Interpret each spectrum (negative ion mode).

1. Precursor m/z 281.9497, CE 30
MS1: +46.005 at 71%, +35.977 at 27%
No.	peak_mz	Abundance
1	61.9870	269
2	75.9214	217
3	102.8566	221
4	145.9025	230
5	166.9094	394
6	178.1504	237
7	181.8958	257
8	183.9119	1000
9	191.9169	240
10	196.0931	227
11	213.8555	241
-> Likely inorganic or metal-containing ion. (p = 0.65). tR 54.3 min.

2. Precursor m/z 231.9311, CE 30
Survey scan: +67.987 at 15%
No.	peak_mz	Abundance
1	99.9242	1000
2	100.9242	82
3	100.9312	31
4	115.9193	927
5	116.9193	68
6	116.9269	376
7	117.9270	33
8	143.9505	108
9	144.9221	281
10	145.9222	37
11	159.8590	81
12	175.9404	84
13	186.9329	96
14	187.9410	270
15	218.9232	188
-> Likely inorganic or metal-containing ion. (p = 0.80). tR 54.4 min.

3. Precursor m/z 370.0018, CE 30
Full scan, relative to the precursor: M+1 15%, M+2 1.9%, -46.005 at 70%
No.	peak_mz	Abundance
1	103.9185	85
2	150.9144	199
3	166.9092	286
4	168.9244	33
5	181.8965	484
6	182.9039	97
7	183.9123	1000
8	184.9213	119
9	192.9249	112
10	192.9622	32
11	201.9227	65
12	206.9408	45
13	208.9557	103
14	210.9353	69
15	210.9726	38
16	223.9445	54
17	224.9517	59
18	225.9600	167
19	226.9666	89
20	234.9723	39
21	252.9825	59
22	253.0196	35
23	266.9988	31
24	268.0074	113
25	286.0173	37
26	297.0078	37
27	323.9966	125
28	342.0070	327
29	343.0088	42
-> Likely inorganic or metal-containing ion. (p = 0.80). tR 54.4 min.

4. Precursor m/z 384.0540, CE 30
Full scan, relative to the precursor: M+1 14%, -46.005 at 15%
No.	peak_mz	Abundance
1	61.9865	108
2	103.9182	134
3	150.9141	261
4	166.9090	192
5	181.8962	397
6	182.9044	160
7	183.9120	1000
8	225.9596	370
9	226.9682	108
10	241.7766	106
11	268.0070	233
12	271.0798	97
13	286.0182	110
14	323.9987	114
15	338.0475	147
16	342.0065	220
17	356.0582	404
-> Likely inorganic or metal-containing ion. (p = 0.80). tR 54.4 min.

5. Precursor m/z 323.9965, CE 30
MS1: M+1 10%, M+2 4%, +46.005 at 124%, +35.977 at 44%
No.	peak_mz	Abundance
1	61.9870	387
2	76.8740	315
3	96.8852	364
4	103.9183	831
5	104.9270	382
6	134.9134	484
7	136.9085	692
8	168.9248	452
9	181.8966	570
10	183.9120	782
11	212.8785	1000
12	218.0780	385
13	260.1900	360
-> Likely inorganic or metal-containing ion. (p = 0.80). tR 54.4 min.

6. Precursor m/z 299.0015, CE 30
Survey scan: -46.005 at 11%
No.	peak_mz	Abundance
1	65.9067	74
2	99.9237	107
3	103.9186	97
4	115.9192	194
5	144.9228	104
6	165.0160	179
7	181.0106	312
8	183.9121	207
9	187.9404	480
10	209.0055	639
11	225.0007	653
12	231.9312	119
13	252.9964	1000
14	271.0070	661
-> Neutral losses: CO to 271.0070, CH2O2 to 252.9964, C2H2O3 to 225.0007. tR 54.5 min.

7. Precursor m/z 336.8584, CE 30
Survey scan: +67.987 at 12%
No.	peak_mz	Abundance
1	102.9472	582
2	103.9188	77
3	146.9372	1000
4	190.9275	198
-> Likely inorganic or metal-containing ion. (p = 0.80). tR 54.4 min.

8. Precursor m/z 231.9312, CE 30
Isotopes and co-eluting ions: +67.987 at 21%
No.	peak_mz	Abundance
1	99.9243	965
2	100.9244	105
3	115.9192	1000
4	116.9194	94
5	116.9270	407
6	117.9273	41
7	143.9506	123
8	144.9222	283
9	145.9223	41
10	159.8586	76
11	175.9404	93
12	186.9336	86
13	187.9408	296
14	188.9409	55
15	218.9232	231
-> Likely inorganic or metal-containing ion. (p = 0.80). tR 54.2 min.

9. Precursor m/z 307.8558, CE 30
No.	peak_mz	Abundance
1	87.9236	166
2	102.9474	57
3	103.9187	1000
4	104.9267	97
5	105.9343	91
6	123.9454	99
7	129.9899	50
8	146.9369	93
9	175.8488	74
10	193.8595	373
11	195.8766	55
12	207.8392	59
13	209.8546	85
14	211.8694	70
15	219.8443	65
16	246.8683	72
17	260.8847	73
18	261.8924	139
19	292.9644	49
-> Likely inorganic or metal-containing ion. (p = 0.80). tR 54.5 min.

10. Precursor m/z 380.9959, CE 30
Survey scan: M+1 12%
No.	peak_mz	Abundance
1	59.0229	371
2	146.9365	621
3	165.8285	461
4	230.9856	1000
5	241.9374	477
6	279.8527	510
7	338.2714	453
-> Likely inorganic or metal-containing ion. (p = 0.65). tR 54.3 min.

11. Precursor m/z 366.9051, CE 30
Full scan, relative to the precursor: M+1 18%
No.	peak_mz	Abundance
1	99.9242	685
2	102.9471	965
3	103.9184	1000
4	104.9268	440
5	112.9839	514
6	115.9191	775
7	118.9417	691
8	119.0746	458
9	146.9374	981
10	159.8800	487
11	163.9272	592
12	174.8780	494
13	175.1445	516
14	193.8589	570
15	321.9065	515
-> Likely inorganic or metal-containing ion. (p = 0.65). tR 54.2 min.

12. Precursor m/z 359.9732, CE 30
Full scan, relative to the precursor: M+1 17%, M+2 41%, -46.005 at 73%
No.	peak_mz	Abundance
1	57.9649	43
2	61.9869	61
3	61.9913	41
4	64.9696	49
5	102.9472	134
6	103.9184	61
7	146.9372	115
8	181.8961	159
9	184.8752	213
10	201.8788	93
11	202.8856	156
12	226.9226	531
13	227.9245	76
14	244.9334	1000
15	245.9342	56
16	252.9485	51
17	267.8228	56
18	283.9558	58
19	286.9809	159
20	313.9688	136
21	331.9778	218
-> Likely inorganic or metal-containing ion. (p = 0.80). tR 54.5 min.

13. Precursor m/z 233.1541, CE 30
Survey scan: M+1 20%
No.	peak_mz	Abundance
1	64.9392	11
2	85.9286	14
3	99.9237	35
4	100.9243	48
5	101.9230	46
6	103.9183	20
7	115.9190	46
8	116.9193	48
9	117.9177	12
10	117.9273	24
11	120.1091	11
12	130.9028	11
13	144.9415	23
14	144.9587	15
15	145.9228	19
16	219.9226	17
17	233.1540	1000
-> Likely inorganic or metal-containing ion. (p = 0.80). tR 54.4 min.

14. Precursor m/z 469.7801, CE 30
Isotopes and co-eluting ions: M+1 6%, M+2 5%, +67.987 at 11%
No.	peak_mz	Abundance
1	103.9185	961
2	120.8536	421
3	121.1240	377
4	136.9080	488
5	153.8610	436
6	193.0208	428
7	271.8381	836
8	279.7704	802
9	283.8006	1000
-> Likely inorganic or metal-containing ion. (p = 0.80). tR 54.4 min.

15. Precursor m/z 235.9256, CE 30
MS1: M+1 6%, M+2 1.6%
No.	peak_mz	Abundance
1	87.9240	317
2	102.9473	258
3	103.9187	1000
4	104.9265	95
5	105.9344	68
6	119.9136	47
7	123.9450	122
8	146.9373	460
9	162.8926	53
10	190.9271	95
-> Likely inorganic or metal-containing ion. (p = 0.80). tR 54.5 min.

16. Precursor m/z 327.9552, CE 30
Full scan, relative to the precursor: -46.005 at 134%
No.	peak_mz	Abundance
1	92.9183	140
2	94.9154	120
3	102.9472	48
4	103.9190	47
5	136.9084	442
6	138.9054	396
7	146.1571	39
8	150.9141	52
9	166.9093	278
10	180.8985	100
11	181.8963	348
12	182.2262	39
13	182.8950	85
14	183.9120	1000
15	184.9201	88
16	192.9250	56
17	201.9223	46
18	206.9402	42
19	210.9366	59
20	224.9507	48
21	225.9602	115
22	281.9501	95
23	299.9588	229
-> Likely inorganic or metal-containing ion. (p = 0.80). tR 54.3 min.

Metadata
Source given for the study: Reticulitermes speratus
Mass spectrometer: Q Exactive
Sample metadata: isolate: SMC_MT552; tissue: Soldier midgut content; organism: Reticulitermes speratus
